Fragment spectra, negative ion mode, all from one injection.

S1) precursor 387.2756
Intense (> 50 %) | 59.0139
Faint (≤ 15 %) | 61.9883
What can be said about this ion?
Likely the lipid MG 16:1 (C19H36O4, [M+CH3COO]-). Energy setting: 27.5.

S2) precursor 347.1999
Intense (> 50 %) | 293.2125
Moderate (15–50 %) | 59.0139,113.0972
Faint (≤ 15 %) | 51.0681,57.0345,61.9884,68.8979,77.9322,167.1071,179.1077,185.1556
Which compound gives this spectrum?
Fragments: 293.2125 C18H29O3-, 113.0972 C7H13O-, 59.0139 C2H3O2-, 57.0345 C3H5O-. C18H32ClO4-; most likely C18H32O4 as [M+Cl]-. No structure assigned. Energy setting: 27.5.

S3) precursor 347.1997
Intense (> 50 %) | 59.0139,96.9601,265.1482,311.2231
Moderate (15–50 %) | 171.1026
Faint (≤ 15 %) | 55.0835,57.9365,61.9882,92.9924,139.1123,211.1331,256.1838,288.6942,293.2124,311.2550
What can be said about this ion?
Main product ions: 311.2231 C18H31O4-, 59.0139 C2H3O2-. C18H32ClO4-; most likely C18H32O4 as [M+Cl]-. No structure assigned. Energy setting: 27.5.

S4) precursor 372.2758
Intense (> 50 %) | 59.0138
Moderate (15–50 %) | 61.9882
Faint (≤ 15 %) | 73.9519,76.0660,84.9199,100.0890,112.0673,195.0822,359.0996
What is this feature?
Ion formula probably C20H38NO5-. Energy setting: 27.5.

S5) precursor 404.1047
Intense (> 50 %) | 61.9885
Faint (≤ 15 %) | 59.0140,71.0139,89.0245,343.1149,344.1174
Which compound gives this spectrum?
Fragments: 89.0245 C3H5O3-, 71.0139 C3H3O2-, 59.0140 C2H3O2-. Ion formula probably C12H22NO14-. Energy setting: 27.5.

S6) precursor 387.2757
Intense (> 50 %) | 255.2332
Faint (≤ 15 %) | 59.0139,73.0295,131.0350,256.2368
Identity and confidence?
C21H39O6-; most likely C21H40O6 as [M-H]-. No structure assigned. Energy setting: 27.5.

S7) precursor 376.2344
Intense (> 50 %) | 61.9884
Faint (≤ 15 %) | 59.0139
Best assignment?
Ion formula probably C18H34NO7-. Energy setting: 27.5.

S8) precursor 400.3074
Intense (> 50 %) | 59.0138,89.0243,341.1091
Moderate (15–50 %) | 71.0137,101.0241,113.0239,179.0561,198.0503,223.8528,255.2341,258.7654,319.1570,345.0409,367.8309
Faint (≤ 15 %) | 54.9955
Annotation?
Ion formula probably C22H42NO5-. Energy setting: 27.5.

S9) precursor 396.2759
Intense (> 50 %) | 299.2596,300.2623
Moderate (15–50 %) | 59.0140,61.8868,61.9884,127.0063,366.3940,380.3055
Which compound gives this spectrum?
Ion formula probably C22H38NO5-. Some main peaks are unassigned, so the spectrum may be mixed. Energy setting: 27.5.

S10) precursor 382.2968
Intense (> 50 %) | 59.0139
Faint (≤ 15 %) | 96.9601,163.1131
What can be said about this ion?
Ion formula probably C22H40NO4-. Energy setting: 27.5.

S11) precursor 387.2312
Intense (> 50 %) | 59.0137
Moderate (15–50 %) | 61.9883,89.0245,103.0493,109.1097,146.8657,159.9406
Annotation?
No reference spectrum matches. No confident formula. Low-mass fragments fit 89.0245 C3H5O3-, 59.0137 C2H3O2-. Commonly read as 89.0245 (lactate), though other structures fit. Energy setting: 27.5.

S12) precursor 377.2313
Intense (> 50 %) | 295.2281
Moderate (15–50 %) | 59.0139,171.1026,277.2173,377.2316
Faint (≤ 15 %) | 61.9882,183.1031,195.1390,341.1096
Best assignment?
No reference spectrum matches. No confident formula. Low-mass fragments fit 171.1026 C9H15O3-, 59.0139 C2H3O2-. Energy setting: 27.5.

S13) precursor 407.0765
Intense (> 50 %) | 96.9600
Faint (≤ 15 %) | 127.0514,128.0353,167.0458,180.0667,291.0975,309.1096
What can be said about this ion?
Fragments: 309.1096 C14H17N2O6-, 180.0667 C9H10NO3-, 128.0353 C5H6NO3-, 96.9600 HO4S-. Ion formula probably C14H19N2O10S-. Energy setting: 27.5.

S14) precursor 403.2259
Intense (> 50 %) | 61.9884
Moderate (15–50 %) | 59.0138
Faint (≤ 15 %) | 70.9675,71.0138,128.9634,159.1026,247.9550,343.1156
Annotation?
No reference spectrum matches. Ranked ion formulas (unconfirmed): C19H35N2O5S- 0.11. Low-mass fragments fit 59.0138 C2H3O2-. Energy setting: 27.5.

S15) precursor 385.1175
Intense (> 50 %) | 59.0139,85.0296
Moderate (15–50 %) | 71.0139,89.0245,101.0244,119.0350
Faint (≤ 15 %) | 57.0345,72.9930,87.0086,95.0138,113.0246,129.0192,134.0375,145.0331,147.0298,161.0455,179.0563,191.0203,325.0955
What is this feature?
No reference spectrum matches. Ranked ion formulas (unconfirmed): C14H25O10S- 0.19. Low-mass fragments fit 119.0350 C4H7O4-, 113.0246 C5H5O3-, 101.0244 C4H5O3-, 89.0245 C3H5O3-, 85.0296 C4H5O2-, 71.0139 C3H3O2-, 59.0139 C2H3O2-, 57.0345 C3H5O-. Commonly read as 89.0245 (lactate), though other structures fit. Energy setting: 27.5.

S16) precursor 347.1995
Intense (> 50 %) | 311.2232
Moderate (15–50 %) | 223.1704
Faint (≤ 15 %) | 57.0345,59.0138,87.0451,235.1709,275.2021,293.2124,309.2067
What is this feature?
A weak lead: FA 18:2;O2, C18H32O4, [M+Cl]-. Energy setting: 27.5.

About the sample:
Species named by the depositors: Glycine max
Acquired on: Q Exactive
Data set: Reference metabolome of Glycine max, several tissues, redundant spectra removed
